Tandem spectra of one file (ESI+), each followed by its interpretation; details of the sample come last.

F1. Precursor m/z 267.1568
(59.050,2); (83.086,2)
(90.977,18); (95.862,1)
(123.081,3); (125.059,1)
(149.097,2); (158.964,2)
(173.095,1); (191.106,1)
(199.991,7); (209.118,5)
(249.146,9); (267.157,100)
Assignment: Tentative composition C13H24NaO4+. The call may need more than this one scan. It comes off at 14 s.

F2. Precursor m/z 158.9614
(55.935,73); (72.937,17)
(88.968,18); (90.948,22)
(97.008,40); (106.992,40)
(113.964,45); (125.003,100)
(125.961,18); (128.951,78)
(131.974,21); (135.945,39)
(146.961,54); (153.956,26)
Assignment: Reads as inorganic or metal-containing ion. Estimated probability 0.80. It comes off at 27 s.

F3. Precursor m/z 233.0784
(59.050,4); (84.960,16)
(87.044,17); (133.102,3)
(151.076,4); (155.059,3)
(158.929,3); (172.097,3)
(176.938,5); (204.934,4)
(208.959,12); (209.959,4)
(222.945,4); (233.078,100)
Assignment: Tentative composition C11H14NaO4+. A better scan would help confirm this. It comes off at 19 s.

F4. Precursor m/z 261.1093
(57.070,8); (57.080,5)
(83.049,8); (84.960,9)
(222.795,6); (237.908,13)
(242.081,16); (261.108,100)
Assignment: Tentative composition C13H18NaO4+. Another ion of the same compound would help confirm this. It comes off at 32 s.

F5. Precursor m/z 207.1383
(84.960,18); (105.034,16) C7H5O+
(105.070,12) C8H9+; (147.117,14) C11H15+
(149.060,94) C9H9O2+; (149.096,100) C10H13O+
(162.092,33); (166.050,20)
(180.067,11); (180.102,51)
(184.968,62); (189.128,12) C13H17O+
(190.108,31); (207.138,75) C13H19O2+ (precursor)
Assignment: Ion C13H19O2+, likely [M+H]+ of C13H18O2; structure open. Estimated probability 0.82. It comes off at 35 s.

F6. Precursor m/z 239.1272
(59.050,55) C3H7O+; (87.044,7) C4H7O2+
(89.060,24) C4H9O2+; (95.049,5) C6H7O+
(105.033,100) C7H5O+; (106.037,6)
(107.085,5) C8H11+; (123.081,5) C8H11O+
(163.075,84) C10H11O2+; (164.079,12)
(172.097,17); (195.123,6)
(222.113,6); (239.127,12) C13H19O4+ (precursor)
Assignment: Ion C13H19O4+, likely [M+H]+ of C13H18O4; structure open. Class: Benzene and substituted derivatives. Estimated probability 0.86. It comes off at 30 s.

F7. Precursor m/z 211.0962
(99.044,8) C5H7O2+; (105.034,64) C7H5O+
(106.037,4); (149.060,100) C9H9O2+
(150.063,11)
Assignment: [M+H]+ of C11H14O4; a weak lead is 2-(2-Hydroxyethoxy)ethyl benzoate, O=C(OCCOCCO)c1ccccc1 or something close to it. Class: Benzene and substituted derivatives. Estimated probability 0.52. It comes off at 28 s.
Possible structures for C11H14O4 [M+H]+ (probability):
  0.44 2-(2-Hydroxyethoxy)ethyl benzoate, O=C(OCCOCCO)c1ccccc1
  0.56 none of these

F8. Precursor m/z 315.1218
(105.034,16) C7H5O+ benzoyl; (149.060,100) C9H9O2+ (*CCOC(=O)c1ccccc1)
(150.063,10)
Assignment: [M+H]+ of C18H18O5, probably Diethylene glycol dibenzoate, O=C(OCCOCCOC(=O)c1ccccc1)c1ccccc1. Estimated probability 0.84. It comes off at 24 s.
Possible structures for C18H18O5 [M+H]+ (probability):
  0.84 Diethylene glycol dibenzoate, O=C(OCCOCCOC(=O)c1ccccc1)c1ccccc1
  0.16 none of these

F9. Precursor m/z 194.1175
(58.066,19) C3H8N+; (59.050,4) C3H7O+
(89.060,3); (107.049,3) C7H7O+
(135.044,51) C8H7O2+; (136.048,5)
(138.066,8); (194.118,100) C11H16NO2+ (precursor)
Assignment: [M]+ of C11H16NO2; a weak lead is (4-carboxyphenyl)methyl-trimethylazanium, C[N+](C)(C)Cc1ccc(C(=O)O)cc1 or something close to it. Estimated probability 0.52. It comes off at 13 s.
Possible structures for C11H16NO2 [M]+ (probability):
  0.39 (4-carboxyphenyl)methyl-trimethylazanium, C[N+](C)(C)Cc1ccc(C(=O)O)cc1
  0.06 (3-carboxyphenyl)methyl-trimethylazanium, C[N+](C)(C)Cc1cccc(C(=O)O)c1
  0.55 none of these

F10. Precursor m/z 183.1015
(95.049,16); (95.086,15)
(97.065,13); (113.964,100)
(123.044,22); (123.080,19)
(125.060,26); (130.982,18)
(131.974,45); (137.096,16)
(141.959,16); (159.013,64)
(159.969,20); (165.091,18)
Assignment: Ion C10H15O3+, likely [M+H]+ of C10H14O3; structure open. Much of the strong signal is not assigned to this ion. It comes off at 23 s.

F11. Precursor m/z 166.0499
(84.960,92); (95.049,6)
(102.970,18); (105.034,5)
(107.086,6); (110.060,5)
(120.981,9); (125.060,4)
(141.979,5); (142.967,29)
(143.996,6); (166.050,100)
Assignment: Tentative composition C8H8NO3+. A better scan would help confirm this. Much of the strong signal is not assigned to this ion. It comes off at 28 s.

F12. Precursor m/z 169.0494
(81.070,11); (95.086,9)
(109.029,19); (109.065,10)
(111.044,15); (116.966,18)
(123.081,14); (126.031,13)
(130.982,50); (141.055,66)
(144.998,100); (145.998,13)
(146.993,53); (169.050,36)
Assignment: Ion C8H9O4+, likely [M+H]+ of C8H8O4; structure open. Much of the strong signal is not assigned to this ion. It comes off at 18 s.

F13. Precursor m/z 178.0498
(55.935,10); (58.066,15)
(91.054,12) C7H7+; (119.049,43) C8H7O+
(122.060,10) C7H8NO+; (128.951,32)
(133.101,12); (135.945,15)
(146.961,24); (147.044,17)
(150.055,100) C8H8NO2+; (153.956,11)
(161.059,13); (178.050,35) C9H8NO3+ (precursor)
Assignment: Tentative composition C9H8NO3+. Estimated probability 0.62. It comes off at 30 s.

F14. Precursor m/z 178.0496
(56.965,8); (84.960,10)
(118.086,8); (119.049,9) C8H7O+
(122.060,11) C7H8NO+; (128.951,11)
(133.101,12); (146.961,9)
(147.044,18); (150.055,100) C8H8NO2+
(151.058,12); (155.975,19)
(161.060,15); (178.050,42) C9H8NO3+ (precursor)
Assignment: Ion C9H8NO3+, likely [M+H]+ of C9H7NO3; structure open. Estimated probability 0.82. It comes off at 20 s.

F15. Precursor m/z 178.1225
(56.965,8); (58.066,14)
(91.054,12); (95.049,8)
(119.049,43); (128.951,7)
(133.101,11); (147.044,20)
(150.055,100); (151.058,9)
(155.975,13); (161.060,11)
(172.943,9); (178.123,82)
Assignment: Ion C11H16NO+, likely [M+H]+ of C11H15NO; structure open. It comes off at 18 s.

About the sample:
Species: Homo sapiens
Instrument: Q Exactive
Extract: ethanol-water (9:1)
Run type: standard
Method: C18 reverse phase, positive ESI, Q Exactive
Tags: SEED, untargeted metabolomics, fecal
